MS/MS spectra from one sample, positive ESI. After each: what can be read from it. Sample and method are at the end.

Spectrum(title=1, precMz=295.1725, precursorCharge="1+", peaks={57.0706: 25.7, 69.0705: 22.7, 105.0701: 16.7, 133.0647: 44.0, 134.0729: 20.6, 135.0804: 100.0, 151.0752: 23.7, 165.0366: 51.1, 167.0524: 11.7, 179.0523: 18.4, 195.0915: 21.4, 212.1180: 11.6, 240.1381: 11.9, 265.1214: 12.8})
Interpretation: Ranked ion formulas (unconfirmed): C17H27O2S+, score 0.88. If C17H27O2S+: peaks explained: 179.0523 C10H11OS+, 167.0524 C9H11OS+, 165.0366 C9H9OS+, 151.0752 C9H11O2+, 135.0804 C9H11O+, 133.0647 C9H9O+, 105.0701 C8H9+, 69.0705 C5H9+, 57.0706 C4H9+. Eluted at 3487 s.

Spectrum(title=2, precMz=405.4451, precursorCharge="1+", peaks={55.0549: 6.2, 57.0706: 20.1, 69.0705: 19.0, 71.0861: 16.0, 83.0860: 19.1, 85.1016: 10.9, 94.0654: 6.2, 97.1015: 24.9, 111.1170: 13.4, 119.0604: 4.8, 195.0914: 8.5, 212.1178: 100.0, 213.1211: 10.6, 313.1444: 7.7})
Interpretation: By mass alone: 111.1170 C8H15+, 97.1015 C7H13+, 94.0654 C6H8N+, 85.1016 C6H13+, 83.0860 C6H11+, 71.0861 C5H11+. Eluted at 3465 s.

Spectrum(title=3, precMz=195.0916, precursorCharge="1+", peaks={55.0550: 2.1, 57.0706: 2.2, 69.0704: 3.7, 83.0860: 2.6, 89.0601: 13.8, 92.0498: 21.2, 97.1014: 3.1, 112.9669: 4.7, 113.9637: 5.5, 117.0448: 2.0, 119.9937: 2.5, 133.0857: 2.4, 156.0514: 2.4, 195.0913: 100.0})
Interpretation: Ion formula probably C13H11N2+. Eluted at 3477 s.

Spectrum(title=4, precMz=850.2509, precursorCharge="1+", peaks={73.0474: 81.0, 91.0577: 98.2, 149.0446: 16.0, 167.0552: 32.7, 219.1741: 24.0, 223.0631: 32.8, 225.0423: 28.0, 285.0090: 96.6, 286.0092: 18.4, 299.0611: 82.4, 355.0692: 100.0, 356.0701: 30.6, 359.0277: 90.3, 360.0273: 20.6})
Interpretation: Likely siloxane background ion. Confidence 0.95. Eluted at 3480 s.

Spectrum(title=5, precMz=306.2790, precursorCharge="1+", peaks={57.0706: (19.3, "C4H9+"), 69.0704: (24.3, "C5H9+"), 71.0861: (11.0, "C5H11+"), 72.0449: (100.0, "C3H6NO+"), 81.0703: (13.8, "C6H9+"), 83.0860: (20.2, "C6H11+"), 95.0858: (15.0, "C7H11+"), 97.1015: (18.0, "C7H13+"), 109.1013: (11.2, "C8H13+"), 114.0914: (26.6, "C6H12NO+"), 128.1070: (25.7, "C7H14NO+"), 142.1224: (21.4, "C8H16NO+"), 156.1381: (14.1, "C9H18NO+"), 212.1179: 10.0})
Interpretation: Ion formula probably C20H36NO+. Confidence 0.77. Eluted at 3460 s.

Spectrum(title=6, precMz=321.3150, precursorCharge="1+", peaks={55.0549: (32.6, "C4H7+"), 57.0706: (49.8, "C4H9+"), 67.0548: (31.0, "C5H7+"), 69.0705: (99.7, "C5H9+"), 71.0861: (40.0, "C5H11+"), 81.0703: (67.1, "C6H9+"), 83.0859: (94.6, "C6H11+"), 95.0858: (77.5, "C7H11+"), 97.1014: (100.0, "C7H13+"), 109.1013: (52.1, "C8H13+"), 111.1169: (48.9, "C8H15+"), 135.1167: (35.4, "C10H15+"), 299.0612: 68.0, 321.3147: (40.3, "precursor")})
Interpretation: Likely formula C22H42O2 ([M+H-H2O]+, ion C22H41O+). Class: Fatty Acyls. Confidence 0.84. Eluted at 3463 s.

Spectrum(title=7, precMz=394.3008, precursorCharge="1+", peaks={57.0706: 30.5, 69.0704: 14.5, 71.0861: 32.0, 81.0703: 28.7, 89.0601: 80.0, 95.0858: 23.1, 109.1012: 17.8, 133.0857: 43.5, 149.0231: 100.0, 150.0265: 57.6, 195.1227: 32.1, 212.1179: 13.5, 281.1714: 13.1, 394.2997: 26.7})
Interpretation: By mass alone: 149.0231 C8H5O3+, 133.0857 C6H13O3+, 109.1012 C8H13+, 95.0858 C7H11+, 89.0601 C4H9O2+, 81.0703 C6H9+. Possible markers: 149.0231 (phthalate), 133.0857 (polyethylene glycol unit), 89.0601 (polyethylene glycol unit). Eluted at 3470 s.

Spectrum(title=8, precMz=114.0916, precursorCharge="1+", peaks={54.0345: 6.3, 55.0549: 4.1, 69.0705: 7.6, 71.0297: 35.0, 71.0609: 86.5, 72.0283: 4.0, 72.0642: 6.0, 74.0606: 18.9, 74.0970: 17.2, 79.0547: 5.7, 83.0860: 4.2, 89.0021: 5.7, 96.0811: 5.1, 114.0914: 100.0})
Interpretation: Likely formula C6H11NO ([M+H]+, ion C6H12NO+). Eluted at 3465 s.

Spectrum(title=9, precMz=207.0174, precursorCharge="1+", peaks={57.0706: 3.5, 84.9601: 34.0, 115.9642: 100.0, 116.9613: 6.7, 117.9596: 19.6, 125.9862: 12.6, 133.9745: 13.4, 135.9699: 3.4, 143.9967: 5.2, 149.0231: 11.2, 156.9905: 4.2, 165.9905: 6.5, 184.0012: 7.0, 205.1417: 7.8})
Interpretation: Likely inorganic or metal-containing ion. Confidence 0.80. Eluted at 3482 s.

Spectrum(title=10, precMz=332.2946, precursorCharge="1+", peaks={89.0600: 3.2, 94.0654: (100.0, "C6H8N+"), 95.0687: 7.8, 98.9844: 5.6, 119.0604: 19.5, 137.0708: 5.6, 195.0912: 7.0, 212.1178: 52.4, 213.1214: 9.5, 238.0969: 7.8, 332.2940: (93.4, "precursor")})
Interpretation: Tentatively N-phenylhexadecanamide, CCCCCCCCCCCCCCCC(=O)Nc1ccccc1 or a related isomer (C22H37NO, [M+H]+). Confidence 0.52. Eluted at 3475 s.
Chance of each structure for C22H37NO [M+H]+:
- N-phenylhexadecanamide, CCCCCCCCCCCCCCCC(=O)Nc1ccccc1: 0.52
- other: 0.48

Spectrum(title=11, precMz=219.1740, precursorCharge="1+", peaks={203.1427: (11.0, "C14H19O+"), 204.1461: 1.9, 219.1739: (100.0, "precursor")})
Interpretation: The ion is C15H23O+. A better scan would help confirm this. Confidence 0.97. Eluted at 3472 s.
Chance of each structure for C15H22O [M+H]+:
- 2,2,3,4,5,6,7-heptamethyl-4H-1-benzofuran, CC1=C2OC(C)(C)C(C)=C2C(C)C(C)=C1C: 0.09
- CC(C)C1=CC(C)(C)CC2C1=CC(=O)C2C (in silico): 0.07
- 3,4,4a,8,8-pentamethyl-6,7-dihydro-5H-naphthalen-2-one, CC1=C(C)C2(C)CCCC(C)(C)C2=CC1=O: 0.06
- other: 0.78

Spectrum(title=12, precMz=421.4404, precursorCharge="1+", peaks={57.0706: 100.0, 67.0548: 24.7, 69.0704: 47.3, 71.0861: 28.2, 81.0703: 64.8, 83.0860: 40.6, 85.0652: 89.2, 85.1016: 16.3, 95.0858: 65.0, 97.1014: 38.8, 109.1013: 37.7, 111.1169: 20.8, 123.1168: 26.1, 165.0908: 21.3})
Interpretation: By mass alone: 123.1168 C9H15+, 111.1169 C8H15+, 109.1013 C8H13+, 97.1014 C7H13+, 95.0858 C7H11+, 85.1016 C6H13+, 85.0652 C5H9O+, 83.0860 C6H11+, 81.0703 C6H9+, 71.0861 C5H11+. Eluted at 3482 s.

Spectrum(title=13, precMz=279.2065, precursorCharge="1+", peaks={57.0706: (21.4, "C4H9+"), 67.0549: (5.2, "C5H7+"), 69.0704: (12.6, "C5H9+"), 71.0860: (8.6, "C5H11+"), 81.0704: (8.3, "C6H9+"), 83.0859: (10.9, "C6H11+"), 95.0858: (9.2, "C7H11+"), 97.1014: (12.6, "C7H13+"), 109.1014: (5.6, "C8H13+"), 111.1170: (5.2, "C8H15+"), 149.0231: 90.9, 150.0265: 8.3, 219.1739: (100.0, "C15H23O+"), 220.1772: 21.6})
Interpretation: Ion formula probably C16H27N2O2+. Confidence 0.68. Eluted at 3464 s.
Chance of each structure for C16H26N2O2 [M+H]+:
- (3,5-ditert-butyl-4-hydroxyphenyl)methylurea, CC(C)(C)c1cc(CNC(N)=O)cc(C(C)(C)C)c1O: 0.13
- CN(Cc1cc(C(C)(C)C)c(O)c(C(C)(C)C)c1)N=O (in silico): 0.09
- other: 0.78

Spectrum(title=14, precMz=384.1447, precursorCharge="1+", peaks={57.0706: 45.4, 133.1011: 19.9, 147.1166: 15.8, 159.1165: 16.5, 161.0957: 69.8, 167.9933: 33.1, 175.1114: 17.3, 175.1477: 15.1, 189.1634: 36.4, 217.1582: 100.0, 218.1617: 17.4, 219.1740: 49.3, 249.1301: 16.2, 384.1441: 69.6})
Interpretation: By mass alone: 159.1165 C12H15+, 147.1166 C11H15+, 133.1011 C10H13+. Eluted at 3459 s.

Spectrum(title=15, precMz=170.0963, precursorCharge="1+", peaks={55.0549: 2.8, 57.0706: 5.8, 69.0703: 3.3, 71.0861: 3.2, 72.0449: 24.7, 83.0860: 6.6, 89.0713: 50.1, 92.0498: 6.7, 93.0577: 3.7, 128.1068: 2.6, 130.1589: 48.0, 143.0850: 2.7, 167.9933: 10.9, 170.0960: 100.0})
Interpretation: The ion is C12H12N+. Some main peaks are unassigned, so the spectrum may be mixed. Eluted at 3460 s.

Spectrum(title=16, precMz=288.1493, precursorCharge="1+", peaks={88.0219: 3.8, 94.0654: (7.5, "C6H8N+"), 119.9936: 22.6, 121.9894: 3.2, 195.0914: (70.7, "C13H11N2+"), 196.0948: 10.2, 286.3011: 8.4, 288.1487: (100.0, "precursor")})
Interpretation: Tentatively Triphenylguanidine, c1ccc(N=C(Nc2ccccc2)Nc2ccccc2)cc1 or a related isomer (C19H17N3, [M+H]+). Class: Benzene and substituted derivatives. Confidence 0.57. Eluted at 3467 s.
Chance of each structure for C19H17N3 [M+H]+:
- Triphenylguanidine, c1ccc(N=C(Nc2ccccc2)Nc2ccccc2)cc1: 0.47
- C.I. Basic Red 9, N=C1C=CC(=C(c2ccc(N)cc2)c2ccc(N)cc2)C=C1: 0.03
- other: 0.50

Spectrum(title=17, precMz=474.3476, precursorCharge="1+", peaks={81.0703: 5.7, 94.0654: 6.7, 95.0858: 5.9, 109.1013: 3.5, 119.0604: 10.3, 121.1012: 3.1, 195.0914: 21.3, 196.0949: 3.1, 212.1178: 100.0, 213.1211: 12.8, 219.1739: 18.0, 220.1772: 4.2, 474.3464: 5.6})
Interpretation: By mass alone: 119.0604 C7H7N2+, 95.0858 C7H11+, 94.0654 C6H8N+, 81.0703 C6H9+. Eluted at 3483 s.

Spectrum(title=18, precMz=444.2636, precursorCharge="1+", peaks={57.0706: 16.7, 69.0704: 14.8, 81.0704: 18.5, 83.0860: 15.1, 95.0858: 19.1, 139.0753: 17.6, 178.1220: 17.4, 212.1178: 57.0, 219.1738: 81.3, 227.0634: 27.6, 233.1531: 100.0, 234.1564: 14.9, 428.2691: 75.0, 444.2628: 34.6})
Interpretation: By mass alone: 95.0858 C7H11+, 83.0860 C6H11+, 81.0704 C6H9+, 69.0704 C5H9+. Eluted at 3457 s.

Spectrum(title=19, precMz=259.1902, precursorCharge="1+", peaks={55.0549: (9.5, "C4H7+"), 57.0706: (32.1, "C4H9+"), 71.0861: (34.7, "C5H11+"), 83.0496: (9.1, "C5H7O+"), 101.0600: (73.3, "C5H9O2+"), 111.0442: (88.5, "C6H7O2+"), 112.0477: 5.5, 121.1011: (5.5, "C9H13+"), 129.0546: (100.0, "C6H9O3+"), 130.0579: 5.7, 147.0649: (24.8, "C6H11O4+"), 149.0231: 22.5, 195.9395: 5.4, 204.1379: 27.1})
Interpretation: [M+H]+ of C14H26O4; probably Mono(2-ethylhexyl) adipate, CCCCC(CC)COC(=O)CCCCC(=O)O or a near isomer. Class: Fatty Acyls. Confidence 0.80. Eluted at 3475 s.
Chance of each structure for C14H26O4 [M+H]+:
- Mono(2-ethylhexyl) adipate, CCCCC(CC)COC(=O)CCCCC(=O)O: 0.20
- Diisobutyl adipate, CC(C)COC(=O)CCCCC(=O)OCC(C)C: 0.04
- other: 0.76

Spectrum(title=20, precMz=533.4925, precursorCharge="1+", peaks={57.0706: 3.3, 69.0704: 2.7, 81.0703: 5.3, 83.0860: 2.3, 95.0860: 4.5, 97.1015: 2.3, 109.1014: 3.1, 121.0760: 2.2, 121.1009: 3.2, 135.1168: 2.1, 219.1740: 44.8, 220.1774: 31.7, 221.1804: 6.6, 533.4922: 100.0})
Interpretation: By mass alone: 121.1009 C9H13+, 109.1014 C8H13+, 97.1015 C7H13+, 95.0860 C7H11+, 83.0860 C6H11+, 81.0703 C6H9+, 69.0704 C5H9+. Eluted at 3471 s.

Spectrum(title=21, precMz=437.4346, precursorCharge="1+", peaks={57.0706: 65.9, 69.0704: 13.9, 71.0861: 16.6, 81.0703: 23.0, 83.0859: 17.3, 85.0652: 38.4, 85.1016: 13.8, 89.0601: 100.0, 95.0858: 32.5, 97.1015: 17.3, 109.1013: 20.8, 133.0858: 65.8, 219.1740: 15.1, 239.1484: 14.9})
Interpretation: By mass alone: 133.0858 C6H13O3+, 109.1013 C8H13+, 97.1015 C7H13+, 95.0858 C7H11+, 89.0601 C4H9O2+, 85.1016 C6H13+, 85.0652 C5H9O+, 83.0859 C6H11+, 81.0703 C6H9+, 71.0861 C5H11+, 69.0704 C5H9+. Possible markers: 133.0858 (polyethylene glycol unit), 89.0601 (polyethylene glycol unit). Eluted at 3485 s.

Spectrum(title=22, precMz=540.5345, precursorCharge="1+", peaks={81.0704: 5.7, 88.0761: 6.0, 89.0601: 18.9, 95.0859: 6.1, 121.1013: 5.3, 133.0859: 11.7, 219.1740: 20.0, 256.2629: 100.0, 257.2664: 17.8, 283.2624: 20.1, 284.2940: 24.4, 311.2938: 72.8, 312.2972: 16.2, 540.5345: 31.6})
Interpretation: The ion is C34H70NO3+. Eluted at 3485 s.

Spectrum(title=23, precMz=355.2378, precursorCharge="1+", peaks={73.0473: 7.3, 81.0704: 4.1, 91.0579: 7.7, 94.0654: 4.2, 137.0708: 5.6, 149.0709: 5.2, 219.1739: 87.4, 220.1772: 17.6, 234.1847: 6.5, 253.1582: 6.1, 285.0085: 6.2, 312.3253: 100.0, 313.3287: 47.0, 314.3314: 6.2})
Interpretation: The ion is C22H31N2O2+. Some main peaks are unassigned, so the spectrum may be mixed. Eluted at 3477 s.

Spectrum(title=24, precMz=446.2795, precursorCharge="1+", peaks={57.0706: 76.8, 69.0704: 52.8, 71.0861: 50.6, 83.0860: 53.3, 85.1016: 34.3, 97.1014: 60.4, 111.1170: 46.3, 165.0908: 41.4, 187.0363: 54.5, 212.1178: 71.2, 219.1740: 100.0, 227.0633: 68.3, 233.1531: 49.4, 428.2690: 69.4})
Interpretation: Precursor loses H2O to 428.2690. By mass alone: 111.1170 C8H15+, 97.1014 C7H13+, 85.1016 C6H13+, 83.0860 C6H11+, 71.0861 C5H11+. Eluted at 3469 s.

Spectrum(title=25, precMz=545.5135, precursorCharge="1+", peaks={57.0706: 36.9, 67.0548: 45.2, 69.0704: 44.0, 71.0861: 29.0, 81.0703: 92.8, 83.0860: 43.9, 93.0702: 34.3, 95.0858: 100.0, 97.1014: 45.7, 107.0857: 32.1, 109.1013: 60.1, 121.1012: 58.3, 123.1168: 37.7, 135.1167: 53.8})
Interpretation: Ranked ion formulas (unconfirmed): C33H69O5+, score 0.75. Top candidate: [M+H]+ of C33H68O5. If C33H69O5+: assigned ions: 135.1167 C10H15+, 123.1168 C9H15+, 121.1012 C9H13+, 109.1013 C8H13+, 107.0857 C8H11+, 97.1014 C7H13+, 95.0858 C7H11+, 93.0702 C7H9+, 83.0860 C6H11+, 81.0703 C6H9+, 71.0861 C5H11+, 69.0704 C5H9+, 67.0548 C5H7+, 57.0706 C4H9+. Eluted at 3457 s.

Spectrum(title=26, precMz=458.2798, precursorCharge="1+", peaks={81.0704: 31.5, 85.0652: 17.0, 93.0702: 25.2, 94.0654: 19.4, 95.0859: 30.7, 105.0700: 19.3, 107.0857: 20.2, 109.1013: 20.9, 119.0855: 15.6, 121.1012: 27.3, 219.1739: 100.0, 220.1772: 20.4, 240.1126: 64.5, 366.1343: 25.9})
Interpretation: By mass alone: 121.1012 C9H13+, 119.0855 C9H11+, 109.1013 C8H13+, 107.0857 C8H11+, 105.0700 C8H9+, 95.0859 C7H11+, 94.0654 C6H8N+, 93.0702 C7H9+, 85.0652 C5H9O+, 81.0704 C6H9+. Eluted at 3486 s.

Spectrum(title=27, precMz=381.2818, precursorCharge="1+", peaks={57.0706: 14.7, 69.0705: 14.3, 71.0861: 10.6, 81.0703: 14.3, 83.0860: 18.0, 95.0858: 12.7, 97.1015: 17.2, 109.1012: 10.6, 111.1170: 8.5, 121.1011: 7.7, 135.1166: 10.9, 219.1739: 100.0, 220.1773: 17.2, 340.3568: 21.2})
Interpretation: By mass alone: 135.1166 C10H15+, 121.1011 C9H13+, 111.1170 C8H15+, 109.1012 C8H13+, 97.1015 C7H13+, 95.0858 C7H11+, 83.0860 C6H11+, 81.0703 C6H9+, 71.0861 C5H11+. Eluted at 3457 s.

Spectrum(title=28, precMz=447.3829, precursorCharge="1+", peaks={57.0706: (98.1, "C4H9+"), 69.0705: (79.4, "C5H9+"), 71.0861: (88.2, "C5H11+"), 83.0860: (89.0, "C6H11+"), 85.1016: (62.8, "C6H13+"), 97.1015: (93.7, "C7H13+"), 111.1169: (67.9, "C8H15+"), 165.0907: (62.3, "C10H13O2+"), 181.0857: (36.0, "C10H13O3+"), 187.0362: 75.1, 212.1178: 100.0, 219.1740: (70.4, "C15H23O+"), 428.2689: 89.5, 429.2723: 43.7})
Interpretation: Likely formula C29H50O3 ([M+H]+, ion C29H51O3+). Confidence 0.78. Eluted at 3466 s.
Chance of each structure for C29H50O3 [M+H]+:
- Tocopherylquinone, CC1=C(C)C(=O)C(CCC(C)(O)CCCC(C)CCCC(C)CCCC(C)C)=C(C)C1=O: 0.06
- Cc1c(O)c(C)c2c(c1CO)OC(C)(CCCC(C)CCCC(C)CCCC(C)C)CC2: 0.06
- CC1=C(C)C2=C(CCC(C)(CCCC(C)CCCC(C)CCCC(C)C)O2)C(C)(O)C1=O: 0.03
- other: 0.85

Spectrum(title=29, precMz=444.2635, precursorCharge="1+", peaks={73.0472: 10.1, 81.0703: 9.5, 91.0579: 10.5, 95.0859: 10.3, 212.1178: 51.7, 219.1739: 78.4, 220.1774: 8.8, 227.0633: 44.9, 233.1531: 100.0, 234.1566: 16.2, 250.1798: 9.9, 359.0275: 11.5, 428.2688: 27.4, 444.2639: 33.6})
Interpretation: By mass alone: 95.0859 C7H11+, 81.0703 C6H9+. Eluted at 3480 s.

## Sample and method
Organism or sample type: Nelumbo nucifera
Mass spectrometer: Q Exactive
Study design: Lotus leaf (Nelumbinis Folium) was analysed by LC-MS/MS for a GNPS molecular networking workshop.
Method: Q Exactive
Material: leaf
Project: Workshop molecular network
Keywords: Lotus leaf (Nelumbinis Folium), GNPS
Repository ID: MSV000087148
